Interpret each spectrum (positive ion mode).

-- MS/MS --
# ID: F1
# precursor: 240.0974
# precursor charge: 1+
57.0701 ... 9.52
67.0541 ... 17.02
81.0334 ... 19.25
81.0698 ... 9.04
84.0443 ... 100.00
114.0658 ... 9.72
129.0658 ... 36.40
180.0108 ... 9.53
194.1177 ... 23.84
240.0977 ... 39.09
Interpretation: Best ion formula, uncertain: C10H14N3O4+. Elutes at 354 s.
Fragment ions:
  57.0701 C4H9+
  67.0541 C5H7+
  81.0334 C5H5O+
  81.0698 C6H9+
  84.0443 C4H6NO+
  114.0658 C4H8N3O+
  129.0658 C5H9N2O2+
  240.0977 C10H14N3O4+ precursor

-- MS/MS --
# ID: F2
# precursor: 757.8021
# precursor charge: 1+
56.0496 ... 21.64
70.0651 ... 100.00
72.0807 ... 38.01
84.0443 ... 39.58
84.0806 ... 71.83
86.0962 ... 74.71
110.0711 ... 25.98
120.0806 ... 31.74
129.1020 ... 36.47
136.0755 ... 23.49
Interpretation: Fragments with one fitting formula: 136.0755 C8H10NO+, 129.1020 C6H13N2O+, 120.0806 C8H10N+, 110.0711 C5H8N3+, 86.0962 C5H12N+, 84.0806 C5H10N+, 84.0443 C4H6NO+, 72.0807 C4H10N+, 70.0651 C4H8N+, 56.0496 C3H6N+. No formula scored well. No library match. Elutes at 356 s.

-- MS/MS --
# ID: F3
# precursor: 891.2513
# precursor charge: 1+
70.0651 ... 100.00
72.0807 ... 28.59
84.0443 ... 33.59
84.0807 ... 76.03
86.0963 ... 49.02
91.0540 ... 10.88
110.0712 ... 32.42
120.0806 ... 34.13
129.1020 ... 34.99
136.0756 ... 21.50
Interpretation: Fragments with one fitting formula: 136.0756 C8H10NO+, 129.1020 C6H13N2O+, 120.0806 C8H10N+, 110.0712 C5H8N3+, 91.0540 C7H7+, 86.0963 C5H12N+, 84.0807 C5H10N+, 84.0443 C4H6NO+, 72.0807 C4H10N+, 70.0651 C4H8N+. No formula scored well. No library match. Elutes at 356 s.

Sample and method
Source: Mus musculus
Mass spectrometer: Q Exactive
Preparation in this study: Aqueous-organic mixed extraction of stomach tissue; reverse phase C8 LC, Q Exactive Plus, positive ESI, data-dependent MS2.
Run details: method: C8 reverse phase, positive ESI, Q Exactive Plus, ddMS2; material: stomach tissue; time: 12 days; stomach position: middle; health: uninfected
Study: Mice GIMap Stomach Positive
